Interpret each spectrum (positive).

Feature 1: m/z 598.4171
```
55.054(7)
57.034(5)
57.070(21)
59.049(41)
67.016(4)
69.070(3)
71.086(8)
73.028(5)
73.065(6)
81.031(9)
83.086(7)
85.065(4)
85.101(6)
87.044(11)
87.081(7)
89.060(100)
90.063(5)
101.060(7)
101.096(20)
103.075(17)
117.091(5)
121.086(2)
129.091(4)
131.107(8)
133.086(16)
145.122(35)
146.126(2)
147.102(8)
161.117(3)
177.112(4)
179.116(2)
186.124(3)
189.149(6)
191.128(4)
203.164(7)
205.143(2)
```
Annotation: Low-mass fragments fit 131.107 C7H15O2+, 117.091 C6H13O2+, 103.075 C5H11O2+, 101.096 C6H13O+, 101.060 C5H9O2+, 89.060 C4H9O2+, 87.081 C5H11O+, 87.044 C4H7O2+, 85.101 C6H13+, 83.086 C6H11+, 73.065 C4H9O+, 71.086 C5H11+, 59.049 C3H7O+, 57.070 C4H9+, 55.054 C4H7+. Formula candidates: C29H60NO11+ 0.33. tR 20.4 min.

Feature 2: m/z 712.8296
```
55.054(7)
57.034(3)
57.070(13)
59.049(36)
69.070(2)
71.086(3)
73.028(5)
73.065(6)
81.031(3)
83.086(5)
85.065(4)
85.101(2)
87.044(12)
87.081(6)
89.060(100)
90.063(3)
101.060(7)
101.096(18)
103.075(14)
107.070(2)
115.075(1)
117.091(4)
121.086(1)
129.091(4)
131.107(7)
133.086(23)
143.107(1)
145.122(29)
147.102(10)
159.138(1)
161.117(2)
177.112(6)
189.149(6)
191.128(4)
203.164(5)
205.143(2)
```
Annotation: Low-mass fragments fit 131.107 C7H15O2+, 103.075 C5H11O2+, 101.096 C6H13O+, 101.060 C5H9O2+, 89.060 C4H9O2+, 87.081 C5H11O+, 87.044 C4H7O2+, 73.065 C4H9O+, 73.028 C3H5O2+, 59.049 C3H7O+, 57.070 C4H9+, 55.054 C4H7+. tR 20.3 min.

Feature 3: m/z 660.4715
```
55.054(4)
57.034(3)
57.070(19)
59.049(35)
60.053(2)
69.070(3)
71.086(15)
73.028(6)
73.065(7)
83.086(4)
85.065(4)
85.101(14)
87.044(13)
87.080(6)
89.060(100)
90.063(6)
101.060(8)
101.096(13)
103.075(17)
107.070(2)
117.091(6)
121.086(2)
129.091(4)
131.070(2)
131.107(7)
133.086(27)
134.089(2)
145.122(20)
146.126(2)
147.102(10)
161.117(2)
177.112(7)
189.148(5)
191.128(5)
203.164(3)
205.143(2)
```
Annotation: Low-mass fragments fit 131.107 C7H15O2+, 103.075 C5H11O2+, 101.096 C6H13O+, 101.060 C5H9O2+, 89.060 C4H9O2+, 87.080 C5H11O+, 87.044 C4H7O2+, 85.101 C6H13+, 73.065 C4H9O+, 73.028 C3H5O2+, 71.086 C5H11+, 59.049 C3H7O+, 57.070 C4H9+. Formula candidates: C35H66NO10+ 0.12. tR 20.4 min.

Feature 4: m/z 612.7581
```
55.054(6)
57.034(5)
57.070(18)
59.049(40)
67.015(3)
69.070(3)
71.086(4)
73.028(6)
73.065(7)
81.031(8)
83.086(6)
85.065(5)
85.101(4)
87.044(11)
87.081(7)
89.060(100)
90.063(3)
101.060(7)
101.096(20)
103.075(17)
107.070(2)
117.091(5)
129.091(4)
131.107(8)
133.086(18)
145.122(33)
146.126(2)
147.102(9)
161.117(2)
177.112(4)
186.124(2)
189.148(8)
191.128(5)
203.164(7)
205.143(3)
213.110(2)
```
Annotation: Low-mass fragments fit 131.107 C7H15O2+, 101.096 C6H13O+, 101.060 C5H9O2+, 89.060 C4H9O2+, 87.081 C5H11O+, 87.044 C4H7O2+, 83.086 C6H11+, 73.065 C4H9O+, 73.028 C3H5O2+, 59.049 C3H7O+, 57.070 C4H9+, 57.034 C3H5O+, 55.054 C4H7+. tR 20.4 min.

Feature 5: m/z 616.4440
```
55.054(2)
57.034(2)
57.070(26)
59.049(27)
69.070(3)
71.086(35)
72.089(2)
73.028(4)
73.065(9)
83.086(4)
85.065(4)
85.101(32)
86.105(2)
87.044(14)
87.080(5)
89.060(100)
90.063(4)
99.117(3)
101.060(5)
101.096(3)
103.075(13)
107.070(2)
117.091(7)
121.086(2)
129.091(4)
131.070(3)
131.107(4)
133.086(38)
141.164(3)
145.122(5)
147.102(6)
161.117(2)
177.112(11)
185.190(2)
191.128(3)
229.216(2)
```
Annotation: Low-mass fragments fit 103.075 C5H11O2+, 101.060 C5H9O2+, 89.060 C4H9O2+, 87.044 C4H7O2+, 85.101 C6H13+, 73.065 C4H9O+, 71.086 C5H11+, 59.049 C3H7O+, 57.070 C4H9+. Formula candidates: C33H62NO9+ 0.25. tR 20.4 min.

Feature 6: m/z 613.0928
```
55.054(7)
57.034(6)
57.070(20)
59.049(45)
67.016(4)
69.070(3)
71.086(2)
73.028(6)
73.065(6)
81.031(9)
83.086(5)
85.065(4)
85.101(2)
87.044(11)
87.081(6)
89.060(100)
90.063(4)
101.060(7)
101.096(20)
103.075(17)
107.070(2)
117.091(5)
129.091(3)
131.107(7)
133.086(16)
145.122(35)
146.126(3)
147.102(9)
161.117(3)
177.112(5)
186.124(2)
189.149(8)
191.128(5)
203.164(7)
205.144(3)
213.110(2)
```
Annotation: Low-mass fragments fit 145.122 C8H17O2+, 133.086 C6H13O3+, 131.107 C7H15O2+, 103.075 C5H11O2+, 101.096 C6H13O+, 101.060 C5H9O2+, 89.060 C4H9O2+, 87.081 C5H11O+, 87.044 C4H7O2+, 73.065 C4H9O+, 73.028 C3H5O2+, 59.049 C3H7O+, 57.070 C4H9+, 57.034 C3H5O+, 55.054 C4H7+. Formula candidates: C23H27NaO16P+ 0.14. tR 20.4 min.

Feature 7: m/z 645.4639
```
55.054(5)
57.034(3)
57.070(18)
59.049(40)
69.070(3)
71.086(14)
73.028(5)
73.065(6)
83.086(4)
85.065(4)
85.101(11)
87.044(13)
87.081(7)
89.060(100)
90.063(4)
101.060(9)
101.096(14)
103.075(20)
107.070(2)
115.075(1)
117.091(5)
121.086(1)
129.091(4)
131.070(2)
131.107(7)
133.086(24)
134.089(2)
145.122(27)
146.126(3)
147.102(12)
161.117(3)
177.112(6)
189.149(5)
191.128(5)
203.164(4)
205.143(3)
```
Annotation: Low-mass fragments fit 147.102 C7H15O3+, 145.122 C8H17O2+, 133.086 C6H13O3+, 131.107 C7H15O2+, 117.091 C6H13O2+, 103.075 C5H11O2+, 101.096 C6H13O+, 101.060 C5H9O2+, 89.060 C4H9O2+, 87.081 C5H11O+, 87.044 C4H7O2+, 85.101 C6H13+, 73.065 C4H9O+, 73.028 C3H5O2+, 71.086 C5H11+, 59.049 C3H7O+, 57.070 C4H9+. tR 20.4 min.

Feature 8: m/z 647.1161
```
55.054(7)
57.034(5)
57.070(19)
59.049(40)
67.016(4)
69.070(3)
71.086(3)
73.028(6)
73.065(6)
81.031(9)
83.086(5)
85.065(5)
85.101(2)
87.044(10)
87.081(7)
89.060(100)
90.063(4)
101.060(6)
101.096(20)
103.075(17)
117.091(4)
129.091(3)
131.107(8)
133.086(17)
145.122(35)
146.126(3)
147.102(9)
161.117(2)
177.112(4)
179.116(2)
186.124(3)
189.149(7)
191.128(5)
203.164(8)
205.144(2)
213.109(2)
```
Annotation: Formula candidates: C18H31O25+ 0.58; C19H27N4O21+ 0.34. If C18H31O25+: main product ions: 203.164 C11H23O3+, 191.128 C9H19O4+, 189.149 C10H21O3+, 177.112 C8H17O4+, 147.102 C7H15O3+, 145.122 C8H17O2+, 133.086 C6H13O3+, 131.107 C7H15O2+, 117.091 C6H13O2+, 103.075 C5H11O2+, 101.096 C6H13O+, 101.060 C5H9O2+, 89.060 C4H9O2+, 87.081 C5H11O+, 87.044 C4H7O2+, 85.065 C5H9O+, 83.086 C6H11+, 73.065 C4H9O+, 73.028 C3H5O2+, 59.049 C3H7O+, 57.070 C4H9+, 57.034 C3H5O+, 55.054 C4H7+. tR 20.5 min.

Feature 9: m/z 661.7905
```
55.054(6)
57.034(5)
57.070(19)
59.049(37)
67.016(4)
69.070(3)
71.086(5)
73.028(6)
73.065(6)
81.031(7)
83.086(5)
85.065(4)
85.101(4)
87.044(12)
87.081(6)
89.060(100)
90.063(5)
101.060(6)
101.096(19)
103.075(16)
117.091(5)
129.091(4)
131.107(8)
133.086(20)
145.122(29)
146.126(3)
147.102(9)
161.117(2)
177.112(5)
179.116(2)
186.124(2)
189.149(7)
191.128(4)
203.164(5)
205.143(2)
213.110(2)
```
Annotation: Low-mass fragments fit 145.122 C8H17O2+, 133.086 C6H13O3+, 131.107 C7H15O2+, 103.075 C5H11O2+, 101.096 C6H13O+, 101.060 C5H9O2+, 89.060 C4H9O2+, 87.081 C5H11O+, 87.044 C4H7O2+, 73.065 C4H9O+, 73.028 C3H5O2+, 59.049 C3H7O+, 57.070 C4H9+, 55.054 C4H7+. tR 20.4 min.

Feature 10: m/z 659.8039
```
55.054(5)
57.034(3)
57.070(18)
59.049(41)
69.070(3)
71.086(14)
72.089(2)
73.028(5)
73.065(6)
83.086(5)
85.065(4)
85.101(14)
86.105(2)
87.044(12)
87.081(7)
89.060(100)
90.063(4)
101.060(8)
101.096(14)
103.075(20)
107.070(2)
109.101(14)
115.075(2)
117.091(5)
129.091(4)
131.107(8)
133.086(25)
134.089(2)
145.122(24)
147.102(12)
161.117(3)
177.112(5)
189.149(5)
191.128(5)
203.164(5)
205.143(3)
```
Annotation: Low-mass fragments fit 147.102 C7H15O3+, 145.122 C8H17O2+, 133.086 C6H13O3+, 117.091 C6H13O2+, 109.101 C8H13+, 103.075 C5H11O2+, 101.096 C6H13O+, 101.060 C5H9O2+, 89.060 C4H9O2+, 87.081 C5H11O+, 87.044 C4H7O2+, 85.101 C6H13+, 83.086 C6H11+, 73.065 C4H9O+, 73.028 C3H5O2+, 71.086 C5H11+, 59.049 C3H7O+, 57.070 C4H9+. tR 20.4 min.

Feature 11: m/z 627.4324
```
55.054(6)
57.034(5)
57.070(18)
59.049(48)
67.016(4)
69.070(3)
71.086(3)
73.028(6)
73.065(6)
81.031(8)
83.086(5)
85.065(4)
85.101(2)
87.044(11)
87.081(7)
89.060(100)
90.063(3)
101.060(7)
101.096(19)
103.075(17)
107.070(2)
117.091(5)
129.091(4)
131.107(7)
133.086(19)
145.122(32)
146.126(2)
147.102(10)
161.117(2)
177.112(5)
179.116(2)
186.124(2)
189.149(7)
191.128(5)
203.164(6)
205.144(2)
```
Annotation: Formula candidates: C31H63O12+ 0.76. If right, neutral C31H62O12, [M+H]+. If C31H63O12+: main product ions: 203.164 C11H23O3+, 191.128 C9H19O4+, 189.149 C10H21O3+, 177.112 C8H17O4+, 147.102 C7H15O3+, 145.122 C8H17O2+, 133.086 C6H13O3+, 131.107 C7H15O2+, 117.091 C6H13O2+, 103.075 C5H11O2+, 101.096 C6H13O+, 101.060 C5H9O2+, 89.060 C4H9O2+, 87.081 C5H11O+, 87.044 C4H7O2+, 85.065 C5H9O+, 83.086 C6H11+, 73.065 C4H9O+, 73.028 C3H5O2+, 59.049 C3H7O+, 57.070 C4H9+, 57.034 C3H5O+, 55.054 C4H7+. tR 20.4 min.

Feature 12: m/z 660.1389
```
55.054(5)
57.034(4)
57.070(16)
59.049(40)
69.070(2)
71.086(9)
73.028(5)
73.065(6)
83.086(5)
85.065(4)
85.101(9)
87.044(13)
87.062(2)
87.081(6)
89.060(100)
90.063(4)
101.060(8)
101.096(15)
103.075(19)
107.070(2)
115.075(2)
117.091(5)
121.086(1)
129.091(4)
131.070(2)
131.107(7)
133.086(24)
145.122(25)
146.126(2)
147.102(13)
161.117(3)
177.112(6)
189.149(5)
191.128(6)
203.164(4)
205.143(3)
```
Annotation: Low-mass fragments fit 145.122 C8H17O2+, 131.107 C7H15O2+, 103.075 C5H11O2+, 101.096 C6H13O+, 101.060 C5H9O2+, 89.060 C4H9O2+, 87.081 C5H11O+, 87.044 C4H7O2+, 85.101 C6H13+, 73.065 C4H9O+, 73.028 C3H5O2+, 71.086 C5H11+, 59.049 C3H7O+, 57.070 C4H9+. Formula candidates: C26H30NO19+ 0.32; C24H31NNaO19+ 0.15; C19H35NO22P+ 0.13. tR 20.4 min.

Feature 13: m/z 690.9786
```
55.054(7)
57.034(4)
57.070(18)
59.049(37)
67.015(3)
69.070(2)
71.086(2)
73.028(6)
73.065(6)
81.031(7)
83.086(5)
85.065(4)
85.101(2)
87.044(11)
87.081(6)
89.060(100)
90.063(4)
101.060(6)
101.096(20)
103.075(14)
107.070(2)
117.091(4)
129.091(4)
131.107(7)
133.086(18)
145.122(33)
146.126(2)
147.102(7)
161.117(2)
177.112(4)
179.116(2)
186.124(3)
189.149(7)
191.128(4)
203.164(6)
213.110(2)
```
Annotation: Low-mass fragments fit 103.075 C5H11O2+, 101.096 C6H13O+, 101.060 C5H9O2+, 89.060 C4H9O2+, 87.081 C5H11O+, 87.044 C4H7O2+, 73.065 C4H9O+, 73.028 C3H5O2+, 59.049 C3H7O+, 57.070 C4H9+, 55.054 C4H7+. tR 20.3 min.

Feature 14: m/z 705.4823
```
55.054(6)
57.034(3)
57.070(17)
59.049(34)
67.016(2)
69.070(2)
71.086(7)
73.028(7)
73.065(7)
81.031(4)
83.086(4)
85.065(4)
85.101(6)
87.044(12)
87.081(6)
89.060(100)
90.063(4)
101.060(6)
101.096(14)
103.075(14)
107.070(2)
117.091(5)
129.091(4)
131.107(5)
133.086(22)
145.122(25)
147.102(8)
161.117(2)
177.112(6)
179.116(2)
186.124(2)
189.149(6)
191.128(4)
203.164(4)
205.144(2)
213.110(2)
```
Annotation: Low-mass fragments fit 131.107 C7H15O2+, 117.091 C6H13O2+, 103.075 C5H11O2+, 101.096 C6H13O+, 101.060 C5H9O2+, 89.060 C4H9O2+, 87.081 C5H11O+, 87.044 C4H7O2+, 85.101 C6H13+, 73.065 C4H9O+, 73.028 C3H5O2+, 71.086 C5H11+, 59.049 C3H7O+, 57.070 C4H9+, 55.054 C4H7+. Formula candidates: C36H70N2O9P+ 0.09. tR 20.3 min.

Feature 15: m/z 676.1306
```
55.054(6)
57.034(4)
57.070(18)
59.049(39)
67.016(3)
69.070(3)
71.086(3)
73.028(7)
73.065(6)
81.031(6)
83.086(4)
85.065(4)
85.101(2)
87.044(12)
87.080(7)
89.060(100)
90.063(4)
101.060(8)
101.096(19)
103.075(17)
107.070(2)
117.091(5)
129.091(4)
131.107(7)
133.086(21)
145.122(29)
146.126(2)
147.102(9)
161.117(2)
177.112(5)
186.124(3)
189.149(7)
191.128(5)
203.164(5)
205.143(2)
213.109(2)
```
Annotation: Low-mass fragments fit 131.107 C7H15O2+, 103.075 C5H11O2+, 101.096 C6H13O+, 101.060 C5H9O2+, 89.060 C4H9O2+, 87.080 C5H11O+, 87.044 C4H7O2+, 73.065 C4H9O+, 73.028 C3H5O2+, 59.049 C3H7O+, 57.070 C4H9+, 55.054 C4H7+. Formula candidates: C33H26NO15+ 0.32; C21H30N3O22+ 0.09. tR 20.3 min.

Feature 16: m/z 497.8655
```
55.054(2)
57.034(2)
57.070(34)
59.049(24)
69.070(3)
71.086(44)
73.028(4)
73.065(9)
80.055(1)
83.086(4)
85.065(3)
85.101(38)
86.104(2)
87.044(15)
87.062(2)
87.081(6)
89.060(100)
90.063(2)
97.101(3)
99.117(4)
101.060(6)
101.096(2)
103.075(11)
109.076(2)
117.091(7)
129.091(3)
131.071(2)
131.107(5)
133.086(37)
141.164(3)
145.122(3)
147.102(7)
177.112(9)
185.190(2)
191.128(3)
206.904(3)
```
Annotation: Low-mass fragments fit 131.107 C7H15O2+, 117.091 C6H13O2+, 103.075 C5H11O2+, 101.060 C5H9O2+, 89.060 C4H9O2+, 87.081 C5H11O+, 87.044 C4H7O2+, 85.101 C6H13+, 73.065 C4H9O+, 71.086 C5H11+, 59.049 C3H7O+, 57.070 C4H9+. tR 20.5 min.

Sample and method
Instrument: Q Exactive HF
Extract: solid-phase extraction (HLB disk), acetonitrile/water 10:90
Method: LC-HRMS Q Exactive HF, positive mode
Material: river surface water
Setting: river, Luxembourg monitoring
Study: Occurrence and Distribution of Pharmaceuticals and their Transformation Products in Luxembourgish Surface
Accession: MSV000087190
